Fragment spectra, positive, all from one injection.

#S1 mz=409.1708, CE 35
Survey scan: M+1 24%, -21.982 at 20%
70.0658:13[C4H8N+] 74.0607:19[C3H8NO+] 84.0449:16[C4H6NO+] 84.0812:7[C5H10N+] 86.0971:18[C5H12N+] 88.0398:8[C3H6NO2+] 101.0713:10[C4H9N2O+] 120.0810:79[C8H10N+] 129.1025:5[C6H13N2O+] 130.0500:100[C5H8NO3+] 132.1020:21[C6H14NO2+] 136.0754:4[C8H10NO+] 147.0765:99[C5H11N2O3+] 149.0235:6[C8H5O3+] 155.8245:4 166.0867:8[C9H12NO2+] 172.0755:4[C11H10NO+] 175.0864:15[C10H11N2O+] 202.1083:5[C9H16NO4+] 202.9269:15 217.0968:9[C12H13N2O2+] 235.1076:82[C12H15N2O3+] 263.1030:5[C13H15N2O4+] 279.0790:4 294.1434:6 304.8712:17 399.6948:5 400.2355:4
-> [M+H]+ of C18H24N4O7; a weak lead is Asp-Phe-Gln, NC(=O)CCC(NC(=O)C(Cc1ccccc1)NC(=O)C(N)CC(=O)O)C(=O)O or something close to it. Elutes at 327 s.
Chance of each structure for C18H24N4O7 [M+H]+: Asp-Phe-Gln, NC(=O)CCC(NC(=O)C(Cc1ccccc1)NC(=O)C(N)CC(=O)O)C(=O)O: 0.66; something else: 0.34

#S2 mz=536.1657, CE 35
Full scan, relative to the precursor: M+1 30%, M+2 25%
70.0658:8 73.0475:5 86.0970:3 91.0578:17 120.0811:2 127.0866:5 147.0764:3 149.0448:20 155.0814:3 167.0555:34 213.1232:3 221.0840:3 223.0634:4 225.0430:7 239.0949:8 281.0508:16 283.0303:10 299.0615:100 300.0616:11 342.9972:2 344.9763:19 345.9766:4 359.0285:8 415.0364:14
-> Low-mass fragments fit 149.0448 C5H9O5+, 70.0658 C4H8N+. Elutes at 324 s.

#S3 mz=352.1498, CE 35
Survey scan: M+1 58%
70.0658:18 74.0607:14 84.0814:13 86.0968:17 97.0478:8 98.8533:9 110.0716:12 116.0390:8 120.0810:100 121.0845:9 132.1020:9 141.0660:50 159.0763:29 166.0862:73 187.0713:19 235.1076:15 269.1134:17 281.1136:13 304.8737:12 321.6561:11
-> Low-mass fragments fit 159.0763 C6H11N2O3+, 141.0660 C6H9N2O2+, 132.1020 C6H14NO2+, 120.0810 C8H10N+, 110.0716 C5H8N3+, 86.0968 C5H12N+, 84.0814 C5H10N+, 74.0607 C3H8NO+, 70.0658 C4H8N+. Elutes at 325 s.

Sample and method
Organism: Bacteroides fragilis
Instrument: Thermo Q-Exactive HF
Run details: strain: ATCC 25285; time: 24 h; treatment: 13C-labelled inulin tracer; method: HILIC-HRMS; material: microbial cells; sample source: Bacteroides fragilis cells
Title: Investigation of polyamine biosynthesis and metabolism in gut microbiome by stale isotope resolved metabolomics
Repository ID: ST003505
